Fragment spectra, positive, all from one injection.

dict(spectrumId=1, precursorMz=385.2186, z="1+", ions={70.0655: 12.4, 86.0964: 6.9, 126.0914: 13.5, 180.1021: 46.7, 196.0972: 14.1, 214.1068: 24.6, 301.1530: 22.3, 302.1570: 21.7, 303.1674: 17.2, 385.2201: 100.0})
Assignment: Fragments with one fitting formula: 126.0914 C7H12NO+, 86.0964 C5H12N+, 70.0655 C4H8N+. Often a marker: 70.0655 (proline immonium); isomers are possible. Retention time: 183 s.

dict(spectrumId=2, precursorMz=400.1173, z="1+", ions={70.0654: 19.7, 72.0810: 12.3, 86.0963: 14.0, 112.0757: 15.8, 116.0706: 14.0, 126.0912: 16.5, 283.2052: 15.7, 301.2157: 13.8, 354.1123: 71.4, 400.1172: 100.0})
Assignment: Neutral losses: CH2O2 to 354.1123. Ranked ion formulas (unconfirmed): C24H18NO5+ 0.55; C16H22N3O7S+ 0.31; C21H19FNO6+ 0.14. If right, neutral C24H17NO5, [M+H]+. Assuming C24H18NO5+: fragment formulas: 354.1123 C23H16NO3+, 70.0654 C4H8N+. Retention time: 185 s.

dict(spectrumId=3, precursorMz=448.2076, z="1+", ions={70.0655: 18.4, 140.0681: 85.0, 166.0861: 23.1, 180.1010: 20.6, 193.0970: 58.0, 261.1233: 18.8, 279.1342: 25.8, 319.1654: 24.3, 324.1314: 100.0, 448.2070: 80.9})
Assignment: Neutral losses: C5H7NO3 to 319.1654. Fragments with one fitting formula: 70.0655 C4H8N+. Often a marker: 70.0655 (proline immonium); isomers are possible. Retention time: 185 s.

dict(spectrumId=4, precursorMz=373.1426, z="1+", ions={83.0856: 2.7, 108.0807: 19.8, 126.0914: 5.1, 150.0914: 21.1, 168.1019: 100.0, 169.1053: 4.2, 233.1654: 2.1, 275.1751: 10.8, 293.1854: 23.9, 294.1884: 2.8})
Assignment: Neutral losses: SO3 to 293.1854. Ranked ion formulas (unconfirmed): C16H25N2O6S+ 0.66. If right, neutral C16H24N2O6S, [M+H]+. Assuming C16H25N2O6S+: fragment formulas: 293.1854 C16H25N2O3+, 275.1751 C16H23N2O2+, 168.1019 C9H14NO2+, 150.0914 C9H12NO+, 126.0914 C7H12NO+, 108.0807 C7H10N+. Retention time: 188 s.

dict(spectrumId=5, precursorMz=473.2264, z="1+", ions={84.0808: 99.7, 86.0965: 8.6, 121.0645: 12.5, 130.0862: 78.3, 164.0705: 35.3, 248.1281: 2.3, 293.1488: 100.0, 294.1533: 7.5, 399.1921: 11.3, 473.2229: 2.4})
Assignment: Fragments with one fitting formula: 130.0862 C6H12NO2+, 121.0645 C8H9O+, 86.0965 C5H12N+, 84.0808 C5H10N+. Often a marker: 84.0808 (lysine or pipecolate immonium); isomers are possible. Ranked ion formulas (unconfirmed): C25H33N2O7+ 0.08. Retention time: 189 s.

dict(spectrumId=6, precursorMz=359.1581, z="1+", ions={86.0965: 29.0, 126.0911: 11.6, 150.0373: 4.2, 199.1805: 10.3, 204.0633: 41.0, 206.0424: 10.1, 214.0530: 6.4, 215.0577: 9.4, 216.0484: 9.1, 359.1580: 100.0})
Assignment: Ion formula probably C17H24N2NaO5+. Retention time: 189 s.
Peaks: 86.0965 C5H12N+; 126.0911 C7H12NO+; 204.0633 C9H11NNaO3+ (C8H13NO2 lost); 206.0424 C8H9NNaO4+ (C9H15NO lost); 359.1580 C17H24N2NaO5+ (precursor)

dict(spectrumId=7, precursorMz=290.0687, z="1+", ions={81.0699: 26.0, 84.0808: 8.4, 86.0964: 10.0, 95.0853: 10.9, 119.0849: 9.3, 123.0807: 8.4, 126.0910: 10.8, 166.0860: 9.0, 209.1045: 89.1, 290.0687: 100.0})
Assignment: Ranked ion formulas (unconfirmed): C11H16NO6S+ 0.62. If right, neutral C11H15NO6S, [M+H]+. Assuming C11H16NO6S+: assigned ions: 166.0860 C9H12NO2+, 126.0910 C7H12NO+, 123.0807 C8H11O+, 119.0849 C9H11+, 95.0853 C7H11+, 86.0964 C5H12N+, 84.0808 C5H10N+, 81.0699 C6H9+. Retention time: 190 s.

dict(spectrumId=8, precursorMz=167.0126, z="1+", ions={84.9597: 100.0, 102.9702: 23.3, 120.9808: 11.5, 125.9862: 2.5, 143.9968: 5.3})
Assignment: Likely inorganic or metal-containing ion. Retention time: 190 s.

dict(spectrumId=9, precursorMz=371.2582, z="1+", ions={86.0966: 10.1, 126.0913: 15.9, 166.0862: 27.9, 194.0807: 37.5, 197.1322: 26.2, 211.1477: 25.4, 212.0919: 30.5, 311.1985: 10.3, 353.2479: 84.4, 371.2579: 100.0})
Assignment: Neutral losses: H2O to 353.2479. Fragments with one fitting formula: 126.0913 C7H12NO+, 86.0966 C5H12N+. Retention time: 190 s.

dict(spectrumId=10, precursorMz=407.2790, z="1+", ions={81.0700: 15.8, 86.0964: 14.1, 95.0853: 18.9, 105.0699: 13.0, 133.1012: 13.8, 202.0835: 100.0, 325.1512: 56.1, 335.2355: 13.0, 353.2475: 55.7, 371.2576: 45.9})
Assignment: Neutral losses: 2 H2O to 371.2576, 3 H2O to 353.2475. Fragments with one fitting formula: 133.1012 C10H13+, 105.0699 C8H9+, 95.0853 C7H11+, 86.0964 C5H12N+, 81.0700 C6H9+. Retention time: 190 s.

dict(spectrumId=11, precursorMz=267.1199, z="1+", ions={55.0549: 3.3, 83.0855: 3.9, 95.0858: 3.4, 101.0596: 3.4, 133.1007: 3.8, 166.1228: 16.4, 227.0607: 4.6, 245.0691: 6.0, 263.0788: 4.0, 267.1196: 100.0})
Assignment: Composition C12H20NaO5+; not identified further. This ion alone may not settle the call. Retention time: 191 s.

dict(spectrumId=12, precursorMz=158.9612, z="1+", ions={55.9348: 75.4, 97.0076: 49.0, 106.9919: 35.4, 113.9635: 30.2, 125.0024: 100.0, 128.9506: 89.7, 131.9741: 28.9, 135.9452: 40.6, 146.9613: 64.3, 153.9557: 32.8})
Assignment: Likely inorganic or metal-containing ion. Retention time: 192 s.

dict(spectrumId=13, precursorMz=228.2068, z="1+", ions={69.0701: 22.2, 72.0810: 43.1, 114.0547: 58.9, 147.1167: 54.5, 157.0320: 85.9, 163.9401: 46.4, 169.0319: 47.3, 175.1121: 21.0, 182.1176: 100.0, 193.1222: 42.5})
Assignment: Fragments with one fitting formula: 72.0810 C4H10N+, 69.0701 C5H9+. Retention time: 193 s.

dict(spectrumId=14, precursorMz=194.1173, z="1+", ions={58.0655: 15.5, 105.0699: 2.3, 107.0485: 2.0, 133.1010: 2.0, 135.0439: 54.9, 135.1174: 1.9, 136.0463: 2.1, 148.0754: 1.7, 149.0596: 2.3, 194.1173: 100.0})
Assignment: Tentatively (4-carboxyphenyl)methyl-trimethylazanium, C[N+](C)(C)Cc1ccc(C(=O)O)cc1 (C11H16NO2, [M]+). Retention time: 193 s.
Candidates for C11H16NO2 [M]+, with the chance of each: (4-carboxyphenyl)methyl-trimethylazanium, C[N+](C)(C)Cc1ccc(C(=O)O)cc1 0.55; (3-carboxyphenyl)methyl-trimethylazanium, C[N+](C)(C)Cc1cccc(C(=O)O)c1 0.06; other 0.39
Peaks: 58.0655 C3H8N+ (C8H8O2 lost); 105.0699 C8H9+ (C3H7NO2 lost); 135.0439 C8H7O2+ (C3H9N lost); 149.0596 C9H9O2+ (C2H7N lost); 194.1173 C11H16NO2+ (precursor)

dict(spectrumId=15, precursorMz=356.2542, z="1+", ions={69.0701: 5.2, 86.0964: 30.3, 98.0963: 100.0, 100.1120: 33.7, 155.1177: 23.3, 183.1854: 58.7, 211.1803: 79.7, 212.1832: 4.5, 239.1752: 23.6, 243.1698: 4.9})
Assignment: Ion formula probably C18H34N3O4+. Retention time: 193 s.
Peaks: 69.0701 C5H9+; 86.0964 C5H12N+; 98.0963 C6H12N+; 100.1120 C6H14N+; 155.1177 C8H15N2O+; 183.1854 C11H23N2+ (C7H11NO4 lost); 211.1803 C12H23N2O+ (C6H11NO3 lost); 239.1752 C13H23N2O2+ (C5H11NO2 lost); 243.1698 C12H23N2O3+ (C6H11NO lost)

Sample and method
Organism or sample type: Rattus norvegicus
Acquired on: maXis
Preparation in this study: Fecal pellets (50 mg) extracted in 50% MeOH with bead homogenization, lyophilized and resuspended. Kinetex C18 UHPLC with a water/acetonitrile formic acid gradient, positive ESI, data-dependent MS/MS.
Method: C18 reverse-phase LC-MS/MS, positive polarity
Material: feces
Data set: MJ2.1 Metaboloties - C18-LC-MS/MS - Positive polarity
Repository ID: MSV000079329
